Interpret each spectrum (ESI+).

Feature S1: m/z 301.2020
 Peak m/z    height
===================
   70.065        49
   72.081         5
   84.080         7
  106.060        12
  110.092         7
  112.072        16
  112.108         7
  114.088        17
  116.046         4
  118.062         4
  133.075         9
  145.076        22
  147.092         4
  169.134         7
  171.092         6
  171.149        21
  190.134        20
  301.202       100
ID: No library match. No confident formula. By mass alone: 72.081 C4H10N+, 70.065 C4H8N+. Eluted at 7.7 min.

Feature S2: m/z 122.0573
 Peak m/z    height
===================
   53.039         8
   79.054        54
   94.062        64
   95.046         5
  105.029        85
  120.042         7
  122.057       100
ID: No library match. No confident formula. Losses from the precursor: CO to 94.062. Eluted at 7.8 min.

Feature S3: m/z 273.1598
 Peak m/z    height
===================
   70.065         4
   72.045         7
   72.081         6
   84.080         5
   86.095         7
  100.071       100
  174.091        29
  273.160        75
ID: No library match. No confident formula. By mass alone: 72.081 C4H10N+, 72.045 C3H6NO+. Eluted at 7.8 min.

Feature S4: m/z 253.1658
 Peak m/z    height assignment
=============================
   70.065         3  C4H8N+
   72.081         2 C4H10N+
   81.044        18 C4H5N2+
   84.080         2 C5H10N+
   86.095         4 C5H12N+
  100.071         1
  122.069        19
  123.076         1
  139.098        19 C6H11N4+
  140.082         1 C6H10N3O+
  165.077         7 C7H9N4O+ loss of C5H12O
  175.123         3 C11H15N2+ loss of CH6N2O2
  177.139         3 C11H17N2+ loss of CH4N2O2
  203.118         1
  207.160         7 C11H19N4+ loss of CH2O2
  221.129         2
  235.144         4
  253.166       100 C12H21N4O2+ (precursor)
ID: Tentative composition C12H21N4O2+. Estimated probability 0.51. Eluted at 7.8 min.

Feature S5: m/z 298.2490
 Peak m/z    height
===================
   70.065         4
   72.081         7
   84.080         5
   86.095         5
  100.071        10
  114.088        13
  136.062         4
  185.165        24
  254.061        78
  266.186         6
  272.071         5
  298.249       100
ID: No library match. No confident formula. By mass alone: 72.081 C4H10N+, 70.065 C4H8N+. Eluted at 7.8 min.

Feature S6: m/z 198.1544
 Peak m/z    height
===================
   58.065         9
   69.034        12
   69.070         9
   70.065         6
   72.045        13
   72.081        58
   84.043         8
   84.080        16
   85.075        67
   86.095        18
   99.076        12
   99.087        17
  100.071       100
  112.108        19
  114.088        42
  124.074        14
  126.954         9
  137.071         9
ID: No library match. No confident formula. Eluted at 7.9 min.

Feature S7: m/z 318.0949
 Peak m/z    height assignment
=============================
   60.045         1 C2H6NO+
   69.070         2   C5H9+
   70.065         5  C4H8N+
   72.081         3 C4H10N+
   84.080         5 C5H10N+
   86.095        23 C5H12N+
   98.092         2
  100.071         5
  114.088         3
  118.083         1
  120.042         7 C5H7NNaO+
  121.045         4
  157.134         1
  171.149         1
  189.124         2
  300.169         2
  318.095       100 C14H17NNaO6+ (precursor)
ID: C14H17NNaO6+; most likely C14H17NO6 as [M+Na]+. No structure assigned. This ion alone may not settle the call. Estimated probability 0.90. Eluted at 7.9 min.

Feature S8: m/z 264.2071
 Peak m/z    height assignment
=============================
   70.065         2  C4H8N+
   72.045         2 C3H6NO+
   72.081         6 C4H10N+
   84.080         3 C5H10N+
   86.095         5 C5H12N+
   99.051         1
  100.071         2
  114.088         7
  137.107        10 C8H13N2+
  151.123        29 C9H15N2+
  179.154         1 C11H19N2+ loss of C4H7NO
  193.095         2
  264.207       100 C15H26N3O+ (precursor)
ID: Tentative composition C15H26N3O+. Estimated probability 0.59. Eluted at 7.9 min.

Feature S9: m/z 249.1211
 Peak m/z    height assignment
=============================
   69.070         2   C5H9+
   70.065        14  C4H8N+
   72.081         4 C4H10N+
   84.080        17 C5H10N+
   84.958         2
   86.095        12 C5H12N+
   98.092         3
  100.071         5
  130.064         4  C9H8N+
  146.060         4 C9H8NO+
  153.139         3 C9H17N2+ loss of C2HNaO3
  158.060         3 C10H8NO+ loss of CH10NNaO2
  159.092         2 C10H11N2+ loss of CH7NaO3
  185.107         2
  187.087         4
  219.076         4
  231.110         8 C11H16N2NaO2+ loss of H2O
  249.121       100 C11H18N2NaO3+ (precursor)
ID: Tentative composition C11H18N2NaO3+. This ion alone may not settle the call. Estimated probability 0.85. Eluted at 7.9 min.

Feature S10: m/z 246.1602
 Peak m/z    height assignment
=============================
   60.045         2 C2H6NO+
   72.045         6 C3H6NO+
   72.081        15 C4H10N+
   84.080         1 C5H10N+
   85.027         9
   86.095         2 C5H12N+
   88.037         7
   99.087         2
  100.071         2
  114.088        26
  133.075        19 C8H9N2+
  141.102         2 C7H13N2O+
  187.087         3 C11H11N2O+ loss of C3H9N
  187.096         2
  246.160       100 C14H20N3O+ (precursor)
ID: Ion formula C14H20N3O+; adduct and structure open. This ion alone may not settle the call. Estimated probability 0.94. Eluted at 7.9 min.

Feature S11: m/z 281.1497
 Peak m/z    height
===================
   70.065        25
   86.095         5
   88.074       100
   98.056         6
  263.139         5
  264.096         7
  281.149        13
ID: Tentative composition C14H21N2O4+. The call may need more than this one scan. Eluted at 7.9 min.

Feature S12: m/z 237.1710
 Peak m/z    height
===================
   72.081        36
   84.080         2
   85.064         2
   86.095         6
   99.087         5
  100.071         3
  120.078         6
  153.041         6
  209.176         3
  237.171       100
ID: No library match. Formula candidates: C12H21N4O+ (35% of fragment height). By mass alone: 72.081 C4H10N+. Eluted at 7.9 min.

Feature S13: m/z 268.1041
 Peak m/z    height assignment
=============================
   56.050         6  C3H6N+
   70.065        11  C4H8N+
   82.065        33  C5H8N+
   84.080       100 C5H10N+
   86.095        10
  100.071         5
  125.069        15
  165.066         6 C8H9N2O2+
  207.088        10 C9H11N4O2+ loss of CH3NO2
  208.072        24 C9H10N3O3+ loss of CH4N2O
  209.107        10
  223.087         7
  225.098         5 C9H13N4O3+ loss of HNCO
  251.077        19 C10H11N4O4+ loss of NH3
  268.104         5 C10H14N5O4+ (precursor)
ID: Tentative composition C10H14N5O4+. Estimated probability 0.70. Eluted at 7.9 min.

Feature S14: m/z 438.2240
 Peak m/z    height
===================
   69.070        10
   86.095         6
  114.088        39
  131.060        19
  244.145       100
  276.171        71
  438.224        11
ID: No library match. No confident formula. Losses from the precursor: C6H10O5 to 276.171. By mass alone: 131.060 C8H7N2+, 69.070 C5H9+. Eluted at 8.0 min.

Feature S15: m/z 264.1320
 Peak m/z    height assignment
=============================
   69.070         2   C5H9+
   70.065         6  C4H8N+
   72.081         7 C4H10N+
   84.080         9 C5H10N+
   86.095        11
   98.092         2
  100.071         5
  114.088         8
  122.094         2 C6H13NNa+
  135.090         2 C8H11N2+
  137.107         6 C8H13N2+
  143.118         8 C7H15N2O+
  148.112         3 C10H14N+
  151.123        10 C9H15N2+
  175.087         2 C10H11N2O+ loss of CH8NNaO2
  205.170         3
  259.031         2
  264.132       100 C11H19N3NaO3+ (precursor)
ID: Tentative composition C11H19N3NaO3+. This ion alone may not settle the call. Estimated probability 0.68. Eluted at 8.0 min.

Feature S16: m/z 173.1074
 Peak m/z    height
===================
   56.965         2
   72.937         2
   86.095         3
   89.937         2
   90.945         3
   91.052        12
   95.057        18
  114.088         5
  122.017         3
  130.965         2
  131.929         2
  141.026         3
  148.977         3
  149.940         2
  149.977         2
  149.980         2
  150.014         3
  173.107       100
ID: Tentative composition C11H13N2+. The call may need more than this one scan. Eluted at 8.0 min.

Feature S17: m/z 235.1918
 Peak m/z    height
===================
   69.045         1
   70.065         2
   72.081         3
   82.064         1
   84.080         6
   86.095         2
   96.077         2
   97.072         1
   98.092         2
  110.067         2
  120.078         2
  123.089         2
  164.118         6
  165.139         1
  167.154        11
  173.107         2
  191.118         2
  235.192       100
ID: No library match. No confident formula. By mass alone: 82.064 C5H8N+, 72.081 C4H10N+, 70.065 C4H8N+, 69.045 C3H5N2+. Eluted at 8.0 min.

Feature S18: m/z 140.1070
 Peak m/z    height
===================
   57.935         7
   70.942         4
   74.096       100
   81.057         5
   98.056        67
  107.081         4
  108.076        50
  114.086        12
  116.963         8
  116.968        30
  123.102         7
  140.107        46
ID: Ion formula C8H14NO+; adduct and structure open. This ion alone may not settle the call. Eluted at 8.0 min.

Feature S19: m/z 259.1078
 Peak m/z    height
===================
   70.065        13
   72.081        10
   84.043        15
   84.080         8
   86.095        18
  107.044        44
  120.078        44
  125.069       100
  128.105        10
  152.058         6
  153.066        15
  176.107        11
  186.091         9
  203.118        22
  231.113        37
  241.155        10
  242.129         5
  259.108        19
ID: Ion formula C14H15N2O3+; adduct and structure open. Eluted at 8.0 min.

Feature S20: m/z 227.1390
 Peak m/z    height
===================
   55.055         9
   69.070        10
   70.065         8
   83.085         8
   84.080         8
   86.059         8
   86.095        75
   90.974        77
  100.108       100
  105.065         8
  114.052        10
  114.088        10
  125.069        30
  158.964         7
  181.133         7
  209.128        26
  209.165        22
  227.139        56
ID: Tentative composition C11H19N2O3+. This ion alone may not settle the call. Some main peaks are unassigned, so the spectrum may be mixed. Eluted at 8.0 min.

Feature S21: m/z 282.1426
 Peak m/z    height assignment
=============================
   62.060         4 C2H8NO+
   69.070         4   C5H9+
   70.065         9  C4H8N+
   72.081         8 C4H10N+
   84.080        13 C5H10N+
   86.095        25 C5H12N+
   98.092         4
   99.087         4
  100.071        17
  114.088         7
  120.042        14 C5H7NNaO+
  124.074         3
  128.105         3
  155.064         8
  171.149         4 C9H19N2O+
  250.080         3
  250.191         3
  282.142       100 C11H21N3NaO4+ (precursor)
ID: Tentative composition C11H21N3NaO4+. This ion alone may not settle the call. Estimated probability 0.62. Eluted at 8.0 min.

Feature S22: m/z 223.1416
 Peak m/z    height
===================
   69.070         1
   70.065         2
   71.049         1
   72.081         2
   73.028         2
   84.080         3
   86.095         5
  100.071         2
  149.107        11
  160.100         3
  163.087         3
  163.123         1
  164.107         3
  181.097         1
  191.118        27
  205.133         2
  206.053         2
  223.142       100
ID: Ion formula C10H20N2NaO2+; adduct and structure open. This ion alone may not settle the call. Eluted at 8.0 min.

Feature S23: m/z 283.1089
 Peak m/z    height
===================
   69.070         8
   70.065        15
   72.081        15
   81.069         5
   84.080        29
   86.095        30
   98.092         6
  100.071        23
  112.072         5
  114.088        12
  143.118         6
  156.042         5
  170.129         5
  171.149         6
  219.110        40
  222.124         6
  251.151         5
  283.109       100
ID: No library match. No confident formula. By mass alone: 81.069 C6H9+, 72.081 C4H10N+, 70.065 C4H8N+, 69.070 C5H9+. Eluted at 8.0 min.

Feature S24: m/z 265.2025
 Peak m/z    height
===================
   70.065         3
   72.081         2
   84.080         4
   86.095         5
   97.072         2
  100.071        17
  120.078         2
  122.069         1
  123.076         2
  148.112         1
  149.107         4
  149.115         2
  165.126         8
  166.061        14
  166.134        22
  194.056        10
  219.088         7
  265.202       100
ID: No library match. No confident formula. By mass alone: 148.112 C10H14N+, 72.081 C4H10N+, 70.065 C4H8N+. Eluted at 8.0 min.

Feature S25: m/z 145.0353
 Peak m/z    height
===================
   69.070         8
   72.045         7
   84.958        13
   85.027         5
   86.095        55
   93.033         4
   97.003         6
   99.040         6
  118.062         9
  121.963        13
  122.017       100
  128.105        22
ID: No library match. No confident formula. By mass alone: 72.045 C3H6NO+. Eluted at 8.1 min.

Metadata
Source: Caenorhabditis elegans
Instrument: Q Exactive HF
Sample: method: positive ion mode; material: spent medium (exo-metabolome); genotype: cest-33 mutant
Data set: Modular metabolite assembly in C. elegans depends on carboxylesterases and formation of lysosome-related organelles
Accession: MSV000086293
